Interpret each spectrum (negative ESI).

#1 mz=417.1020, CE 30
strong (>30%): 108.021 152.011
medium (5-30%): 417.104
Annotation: [M-H]- of C17H22O12; a weak lead is O=C(O)c1cc(OC2OCC(O)C(O)C2OC2OCC(O)(CO)C2O)ccc1O or something close to it. Likely class: Organooxygen compounds. RT 154 s.
Peaks: 108.021 C6H4O2-•; 152.011 C7H4O4-•; 417.104 C17H21O12- (precursor)
Candidates for C17H22O12 [M-H]-, with the chance of each: O=C(O)c1cc(OC2OCC(O)C(O)C2OC2OCC(O)(CO)C2O)ccc1O (30%); other (70%)

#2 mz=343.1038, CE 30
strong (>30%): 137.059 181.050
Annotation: Best ion formula, uncertain: C15H19O9-. RT 160 s.
Peaks: 181.050 C9H9O4-

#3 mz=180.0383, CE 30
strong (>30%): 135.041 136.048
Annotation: Best ion formula, uncertain: C9H7O4-. What was isolated is the M+1 isotope of that ion. RT 170 s.

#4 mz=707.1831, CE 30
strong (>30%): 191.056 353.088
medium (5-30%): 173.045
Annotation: Ion formula C32H35O18-; adduct and structure open. Likely class: Organooxygen compounds. RT 174 s.
Peaks: 173.045 C7H9O5-; 191.056 C7H11O6-; 353.088 C16H17O9-

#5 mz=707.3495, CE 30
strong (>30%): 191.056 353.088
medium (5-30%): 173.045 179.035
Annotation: Tentative formulas, best first: C27H56N4O15P- 0.29. The spectrum may be mixed. RT 176 s.

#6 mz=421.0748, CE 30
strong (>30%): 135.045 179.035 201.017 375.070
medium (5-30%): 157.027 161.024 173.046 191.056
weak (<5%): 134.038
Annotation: Best ion formula, uncertain: C17H18NaO11-. Another ion of the same compound would help confirm this. RT 182 s.
Peaks: 135.045 C8H7O2-; 157.027 C8H6NaO2-; 161.024 C9H5O3-; 173.046 C7H9O5-; 179.035 C9H7O4-; 191.056 C7H11O6-; 201.017 C9H6NaO4-; 375.070 C16H16NaO9- loss of CH2O2

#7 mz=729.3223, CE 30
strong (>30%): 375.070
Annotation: Tentative formulas, best first: C30H54N2O16P- 0.09. The spectrum may be mixed. RT 184 s.

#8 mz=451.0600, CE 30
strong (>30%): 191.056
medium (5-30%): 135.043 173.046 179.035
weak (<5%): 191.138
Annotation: Tentative formulas, best first: C13H15N4O14- 0.38. RT 186 s.

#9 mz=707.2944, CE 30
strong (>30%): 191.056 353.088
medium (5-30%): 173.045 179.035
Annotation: Tentative formulas, best first: C35H47O15- 0.73. Top candidate: [M-H]- of C35H48O15. Under C35H47O15-: fragment formulas: 353.088 C16H17O9-, 191.056 C7H11O6-, 179.035 C9H7O4-, 173.045 C7H9O5-. The spectrum may be mixed. RT 187 s.

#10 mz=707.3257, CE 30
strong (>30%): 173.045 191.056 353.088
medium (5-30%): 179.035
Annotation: Tentative formulas, best first: C31H51N2O16- 0.38; C36H51O14- 0.13. The spectrum may be mixed. RT 190 s.

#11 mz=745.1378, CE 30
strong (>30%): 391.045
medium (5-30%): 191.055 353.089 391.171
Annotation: Tentative formulas, best first: C30H34O20P- 0.47; C32H29N2O19- 0.16. RT 192 s.

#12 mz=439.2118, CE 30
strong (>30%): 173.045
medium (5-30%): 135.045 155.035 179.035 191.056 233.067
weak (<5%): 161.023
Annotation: Tentative formulas, best first: C19H36O9P- 0.71. Top candidate: [M-H]- of C19H37O9P. Under C19H36O9P-: fragments: 191.056 C7H11O6-, 179.035 C9H7O4-, 173.045 C7H9O5-, 161.023 C9H5O3-, 155.035 C7H7O4-, 135.045 C8H7O2-. The spectrum may be mixed. RT 199 s.

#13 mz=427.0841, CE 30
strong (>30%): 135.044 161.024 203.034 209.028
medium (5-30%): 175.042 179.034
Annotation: Tentative formulas, best first: C17H19N2O9S- 0.09. RT 200 s.

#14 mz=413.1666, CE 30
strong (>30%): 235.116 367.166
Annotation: Best ion formula, uncertain: C16H29O12-. This scan alone may not settle the call. RT 203 s.

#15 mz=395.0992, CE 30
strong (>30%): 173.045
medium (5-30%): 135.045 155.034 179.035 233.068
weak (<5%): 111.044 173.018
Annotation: [M-H]- of C18H20O10; a weak lead is CC(=O)OC1C(O)CC(O)(C(=O)O)CC1OC(=O)C=Cc1ccc(O)c(O)c1 or something close to it. Likely class: Organooxygen compounds. RT 206 s.
Peaks: 135.045 C8H7O2-; 155.034 C7H7O4-; 173.045 C7H9O5-; 179.035 C9H7O4-
Candidates for C18H20O10 [M-H]-, with the chance of each: CC(=O)OC1C(O)CC(O)(C(=O)O)CC1OC(=O)C=Cc1ccc(O)c(O)c1 (35%); CC(=O)OC1(C(=O)O)CC(O)C(OC(=O)C=Cc2ccc(O)c(O)c2)C(O)C1 (6%); CC(=O)OC1CC(O)(C(=O)O)CC(O)C1OC(=O)C=Cc1ccc(O)c(O)c1 (in silico) (5%); other (54%)

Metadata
Organism: Ipomoea batatas
Instrument: Shimadzu LCMS-9030
Method: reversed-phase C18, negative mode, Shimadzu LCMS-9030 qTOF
Extract: 80% methanol
Material: leaves
Strain: Jane
Run details: chromatography: Reversed phase; Shim pack Velox C18 (100 x 2.1 mm, 2.7 um)
Project: Metabolomic profiles of sweet potato (Ipomoea batatas) cultivars: Insights into biochemical differences
Repository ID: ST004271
